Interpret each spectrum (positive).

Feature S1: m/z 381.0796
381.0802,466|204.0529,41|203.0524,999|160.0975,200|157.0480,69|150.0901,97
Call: Composition C15H18NaO10+; not identified further. This scan alone may not settle the call. tR 15 s.
Peaks: 381.0802 C15H18NaO10+ (precursor); 203.0524 C6H12NaO6+ loss of C9H6O4

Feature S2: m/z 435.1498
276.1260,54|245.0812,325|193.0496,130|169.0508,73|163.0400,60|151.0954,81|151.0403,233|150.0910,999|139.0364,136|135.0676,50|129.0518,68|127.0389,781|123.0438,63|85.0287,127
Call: Low-mass fragments fit 169.0508 C9H5N4+, 150.0910 C9H12NO+, 127.0389 C6H7O3+, 123.0438 C7H7O2+, 85.0287 C4H5O2+. No formula scored well. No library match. tR 25 s.

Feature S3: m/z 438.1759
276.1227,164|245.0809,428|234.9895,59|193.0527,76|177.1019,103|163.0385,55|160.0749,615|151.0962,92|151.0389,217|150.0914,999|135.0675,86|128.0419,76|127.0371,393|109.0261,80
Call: Ion formula probably C21H28NO9+. tR 27 s.
Peaks: 276.1227 C15H18NO4+ loss of C6H10O5; 245.0809 C14H13O4+ loss of C7H15NO5; 163.0385 C9H7O3+; 160.0749 C10H10NO+; 151.0389 C8H7O3+; 150.0914 C9H12NO+

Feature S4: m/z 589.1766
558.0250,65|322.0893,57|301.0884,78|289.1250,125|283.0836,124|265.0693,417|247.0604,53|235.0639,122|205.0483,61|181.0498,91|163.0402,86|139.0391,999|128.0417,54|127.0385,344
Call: Ion formula probably C25H33O16+. tR 32 s.
Peaks: 265.0693 C13H13O6+; 247.0604 C13H11O5+; 181.0498 C9H9O4+; 139.0391 C7H7O3+; 127.0385 C6H7O3+

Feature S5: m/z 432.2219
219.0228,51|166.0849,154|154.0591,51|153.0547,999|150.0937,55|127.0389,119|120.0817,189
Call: Low-mass fragments fit 153.0547 C8H9O3+, 127.0389 C6H7O3+. No formula scored well. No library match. tR 34 s.

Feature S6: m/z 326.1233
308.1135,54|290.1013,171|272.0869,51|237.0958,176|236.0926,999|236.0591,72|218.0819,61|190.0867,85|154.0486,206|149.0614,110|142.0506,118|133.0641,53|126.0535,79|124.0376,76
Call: Composition C15H20NO7+; not identified further. tR 80 s.

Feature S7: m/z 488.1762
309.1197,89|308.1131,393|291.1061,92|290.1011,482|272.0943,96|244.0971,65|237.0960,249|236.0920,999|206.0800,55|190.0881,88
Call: C21H30NO12+; most likely C21H29NO12 as [M+H]+. No structure assigned. tR 87 s.
Peaks: 308.1131 C15H18NO6+ loss of C6H12O6; 290.1011 C15H16NO5+ loss of C6H14O7; 244.0971 C14H14NO3+; 236.0920 C12H14NO4+; 206.0800 C11H12NO3+

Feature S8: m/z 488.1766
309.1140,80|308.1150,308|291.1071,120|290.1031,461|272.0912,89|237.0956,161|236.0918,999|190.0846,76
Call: C21H30NO12+; most likely C21H29NO12 as [M+H]+. No structure assigned. tR 93 s.
Peaks: 290.1031 C15H16NO5+ loss of C6H14O7; 236.0918 C12H14NO4+

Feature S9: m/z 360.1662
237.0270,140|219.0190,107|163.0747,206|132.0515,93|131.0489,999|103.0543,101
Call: Likely coniferin, COc1cc(C=CCO)ccc1OC1OC(CO)C(O)C(O)C1O or a close isomer (C16H22O8, [M+NH4]+). tR 114 s.
Possible structures for C16H22O8 [M+NH4]+ (probability): coniferin, COc1cc(C=CCO)ccc1OC1OC(CO)C(O)C(O)C1O 38%; COc1cc(C=CCOC2OC(CO)C(O)C(O)C2O)ccc1O 8%; not listed 54%
Peaks: 163.0747 C10H11O2+ loss of C6H15NO6; 131.0489 C9H7O+; 103.0543 C8H7+

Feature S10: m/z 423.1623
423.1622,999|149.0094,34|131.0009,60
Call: Composition C19H28NaO9+; not identified further. This ion alone may not settle the call. tR 136 s.

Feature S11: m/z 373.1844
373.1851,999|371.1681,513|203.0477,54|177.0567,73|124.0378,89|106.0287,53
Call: Composition C16H30NaO8+; not identified further. This scan alone may not settle the call. tR 176 s.

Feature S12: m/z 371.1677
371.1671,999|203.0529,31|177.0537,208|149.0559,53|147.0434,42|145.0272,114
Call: Ion formula probably C16H28NaO8+. tR 182 s.
Peaks: 371.1671 C16H28NaO8+ (precursor); 203.0529 C6H12NaO6+ loss of C10H16O2; 177.0537 C10H9O3+ loss of C6H19NaO5; 147.0434 C9H7O2+

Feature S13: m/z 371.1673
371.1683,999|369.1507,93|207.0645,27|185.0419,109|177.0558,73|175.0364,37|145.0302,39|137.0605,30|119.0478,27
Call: Ion formula probably C16H28NaO8+. tR 186 s.

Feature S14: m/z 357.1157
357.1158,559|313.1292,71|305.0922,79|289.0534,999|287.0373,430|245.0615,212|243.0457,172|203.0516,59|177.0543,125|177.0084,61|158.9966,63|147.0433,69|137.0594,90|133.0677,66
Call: C14H22NaO9+; most likely C14H22O9 as [M+Na]+. No structure assigned. tR 192 s.
Possible structures for C14H22O9 [M+Na]+ (probability): C=CC(C)(C)OC1OC(COC(=O)CC(=O)O)C(O)C(O)C1O (in silico) 9%; CC(C)=CCOC1OC(COC(=O)CC(=O)O)C(O)C(O)C1O (in silico) 3%; not listed 88%
Peaks: 357.1158 C14H22NaO9+ (precursor); 289.0534 C9H14NaO9+ loss of C5H8; 287.0373 C9H12NaO9+ loss of C5H10; 203.0516 C6H12NaO6+ loss of C8H10O3; 177.0543 C10H9O3+ loss of C4H13NaO6; 147.0433 C9H7O2+; 137.0594 C8H9O2+

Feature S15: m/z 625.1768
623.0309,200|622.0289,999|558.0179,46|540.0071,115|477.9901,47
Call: Composition C28H33O16+; not identified further. Much of the strong signal is not assigned to this ion. tR 208 s.

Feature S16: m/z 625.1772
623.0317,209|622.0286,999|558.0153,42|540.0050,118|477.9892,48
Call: Composition C28H33O16+; not identified further. Much of the strong signal is not assigned to this ion. tR 211 s.

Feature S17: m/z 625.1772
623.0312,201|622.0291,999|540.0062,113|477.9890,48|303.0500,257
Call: Composition C28H33O16+; not identified further. Much of the strong signal is not assigned to this ion. tR 212 s.

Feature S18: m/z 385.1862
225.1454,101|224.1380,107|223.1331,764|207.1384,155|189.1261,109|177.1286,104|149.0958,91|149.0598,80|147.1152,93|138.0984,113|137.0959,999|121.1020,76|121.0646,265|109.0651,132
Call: C19H29O8+; most likely C19H28O8 as [M+H]+. No structure assigned. tR 218 s.
Peaks: 223.1331 C13H19O3+ loss of C6H10O5; 207.1384 C13H19O2+ loss of C6H10O6; 149.0958 C10H13O+; 149.0598 C9H9O2+; 137.0959 C9H13O+; 121.1020 C9H13+; 121.0646 C8H9O+; 109.0651 C7H9O+

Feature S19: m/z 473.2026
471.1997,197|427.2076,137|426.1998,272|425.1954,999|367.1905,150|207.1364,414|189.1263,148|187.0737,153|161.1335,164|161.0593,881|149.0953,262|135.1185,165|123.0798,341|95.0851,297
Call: Ion formula probably C22H33O11+. This scan alone may not settle the call. tR 225 s.

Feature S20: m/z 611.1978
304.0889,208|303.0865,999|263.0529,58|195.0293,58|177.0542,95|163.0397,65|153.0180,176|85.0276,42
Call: [M+H]+ of C28H34O15; a weak lead is Hesperidin, COc1ccc(C2CC(=O)c3c(O)cc(OC4OC(COC5OC(C)C(O)C(O)C5O)C(O)C(O)C4O)cc3O2)cc1O or something close to it. Likely class: Flavonoids. tR 242 s.
Possible structures for C28H34O15 [M+H]+ (probability): Hesperidin, COc1ccc(C2CC(=O)c3c(O)cc(OC4OC(COC5OC(C)C(O)C(O)C5O)C(O)C(O)C4O)cc3O2)cc1O 51%; Neohesperidin, COc1ccc(C2CC(=O)c3c(O)cc(OC4OC(CO)C(O)C(O)C4OC4OC(C)C(O)C(O)C4O)cc3O2)cc1O 15%; not listed 34%
Peaks: 303.0865 C16H15O6+; 195.0293 C9H7O5+; 177.0542 C10H9O3+; 163.0397 C9H7O3+; 153.0180 C7H5O4+; 85.0276 C4H5O2+

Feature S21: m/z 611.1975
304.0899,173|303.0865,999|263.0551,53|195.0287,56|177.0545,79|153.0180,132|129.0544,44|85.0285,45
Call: [M+H]+ of C28H34O15; a weak lead is Hesperidin, COc1ccc(C2CC(=O)c3c(O)cc(OC4OC(COC5OC(C)C(O)C(O)C5O)C(O)C(O)C4O)cc3O2)cc1O or something close to it. tR 246 s.
Possible structures for C28H34O15 [M+H]+ (probability): Hesperidin, COc1ccc(C2CC(=O)c3c(O)cc(OC4OC(COC5OC(C)C(O)C(O)C5O)C(O)C(O)C4O)cc3O2)cc1O 52%; Neohesperidin, COc1ccc(C2CC(=O)c3c(O)cc(OC4OC(CO)C(O)C(O)C4OC4OC(C)C(O)C(O)C4O)cc3O2)cc1O 15%; not listed 33%
Peaks: 303.0865 C16H15O6+; 263.0551 C13H11O6+; 195.0287 C9H7O5+; 177.0545 C10H9O3+; 153.0180 C7H5O4+; 129.0544 C6H9O3+; 85.0285 C4H5O2+

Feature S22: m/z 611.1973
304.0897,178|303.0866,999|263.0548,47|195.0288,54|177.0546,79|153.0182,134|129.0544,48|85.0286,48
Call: [M+H]+ of C28H34O15; a weak lead is Hesperidin, COc1ccc(C2CC(=O)c3c(O)cc(OC4OC(COC5OC(C)C(O)C(O)C5O)C(O)C(O)C4O)cc3O2)cc1O or something close to it. Likely class: Flavonoids. tR 248 s.
Possible structures for C28H34O15 [M+H]+ (probability): Hesperidin, COc1ccc(C2CC(=O)c3c(O)cc(OC4OC(COC5OC(C)C(O)C(O)C5O)C(O)C(O)C4O)cc3O2)cc1O 52%; Neohesperidin, COc1ccc(C2CC(=O)c3c(O)cc(OC4OC(CO)C(O)C(O)C4OC4OC(C)C(O)C(O)C4O)cc3O2)cc1O 15%; not listed 33%
Peaks: 303.0866 C16H15O6+; 263.0548 C13H11O6+; 195.0288 C9H7O5+; 177.0546 C10H9O3+; 153.0182 C7H5O4+; 129.0544 C6H9O3+; 85.0286 C4H5O2+

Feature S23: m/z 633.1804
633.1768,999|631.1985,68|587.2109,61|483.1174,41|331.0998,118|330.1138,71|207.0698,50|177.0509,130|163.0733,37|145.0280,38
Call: Ion formula probably C28H34NaO15+. This scan alone may not settle the call. tR 252 s.

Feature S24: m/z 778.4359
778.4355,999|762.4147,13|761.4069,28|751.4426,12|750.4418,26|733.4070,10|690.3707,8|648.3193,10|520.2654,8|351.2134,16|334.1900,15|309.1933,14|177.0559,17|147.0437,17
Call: C38H56N11O7+; most likely C38H55N11O7 as [M+H]+. No structure assigned. Likely class: Carboxylic acids and derivatives. tR 254 s.
Peaks: 778.4355 C38H56N11O7+ (precursor); 762.4147 C38H54N10O7+•; 761.4069 C38H53N10O7+ loss of NH3; 750.4418 C37H56N11O6+ loss of CO; 690.3707 C35H48N9O6+ loss of C3H8N2O; 520.2654 C27H34N7O4+; 147.0437 C9H7O2+

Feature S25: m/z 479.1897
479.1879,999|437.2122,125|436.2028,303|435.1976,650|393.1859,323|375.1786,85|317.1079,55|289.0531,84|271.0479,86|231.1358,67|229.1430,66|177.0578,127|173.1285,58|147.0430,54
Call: Composition C22H32NaO10+; not identified further. This scan alone may not settle the call. tR 260 s.

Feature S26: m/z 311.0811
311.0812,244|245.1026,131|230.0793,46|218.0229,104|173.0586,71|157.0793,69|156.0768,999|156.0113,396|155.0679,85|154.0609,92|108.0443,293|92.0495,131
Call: Likely Sulfadimethoxine, COc1cc(NS(=O)(=O)c2ccc(N)cc2)nc(OC)n1 (C12H14N4O4S, [M+H]+). tR 262 s.
Possible structures for C12H14N4O4S [M+H]+ (probability): Sulfadimethoxine, COc1cc(NS(=O)(=O)c2ccc(N)cc2)nc(OC)n1 79%; sulphamoprine, COc1cc(OC)nc(NS(=O)(=O)c2ccc(N)cc2)n1 9%; Sulfadoxine, COc1ncnc(NS(=O)(=O)c2ccc(N)cc2)c1OC 5%; not listed 7%
Peaks: 311.0812 C12H15N4O4S+ (precursor); 245.1026 C12H13N4O2+ loss of H2O2S; 218.0229 C6H8N3O4S+ loss of C6H7N; 156.0768 C6H10N3O2+ loss of C6H5NO2S; 156.0113 C6H6NO2S+ loss of C6H9N3O2; 154.0609 C6H8N3O2+ loss of C6H7NO2S; 108.0443 C6H6NO+; 92.0495 C6H6N+

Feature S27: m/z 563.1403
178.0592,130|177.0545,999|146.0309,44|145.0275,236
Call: Ion formula probably C26H27O14+. tR 266 s.
Possible structures for C26H26O14 [M+H]+ (probability): COc1cc(C=CC(=O)OC(C(=O)O)C(O)C(OC(=O)C=Cc2ccc(O)c(OC)c2)C(O)C(=O)O)ccc1O 26%; COc1cc(C=CC(=O)OC(C(=O)O)C(O)C(O)C(OC(=O)C=Cc2ccc(O)c(OC)c2)C(=O)O)ccc1O (in silico) 9%; not listed 65%
Peaks: 177.0545 C10H9O3+; 145.0275 C9H5O2+

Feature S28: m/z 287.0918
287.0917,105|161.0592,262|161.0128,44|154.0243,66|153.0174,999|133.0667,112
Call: Likely isosakuranetin, COc1ccc(C2CC(=O)c3c(O)cc(O)cc3O2)cc1 (C16H14O5, [M+H]+). tR 276 s.
Possible structures for C16H14O5 [M+H]+ (probability): isosakuranetin, COc1ccc(C2CC(=O)c3c(O)cc(O)cc3O2)cc1 90%; not listed 10%
Peaks: 287.0917 C16H15O5+ (precursor); 161.0592 C10H9O2+ loss of C6H6O3; 153.0174 C7H5O4+ loss of C9H10O

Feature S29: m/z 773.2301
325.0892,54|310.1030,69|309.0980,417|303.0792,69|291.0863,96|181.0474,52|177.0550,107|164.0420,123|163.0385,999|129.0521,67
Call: [M+H]+ of C37H40O18; a weak lead is COc1ccc(C2CC(=O)c3c(O)cc(OC4OC(COC5OC(C)C(O)C(O)C5O)C(O)C(OC(=O)C=Cc5ccc(O)c(O)c5)C4O)cc3O2)cc1O or something close to it. tR 282 s.
Peaks: 291.0863 C15H15O6+; 177.0550 C10H9O3+; 163.0385 C9H7O3+

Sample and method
Source given for the study: food metagenome
Acquired on: maXis
Study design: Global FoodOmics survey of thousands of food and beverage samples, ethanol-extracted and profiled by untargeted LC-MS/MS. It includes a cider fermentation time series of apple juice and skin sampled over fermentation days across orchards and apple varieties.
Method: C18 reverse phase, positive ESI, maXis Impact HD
Extract: ethanol-water
Material: food
Dataset: GFOP - Food - Plate1-26;28
Tags: Food, Global FoodOmics, GFOP, Beverage
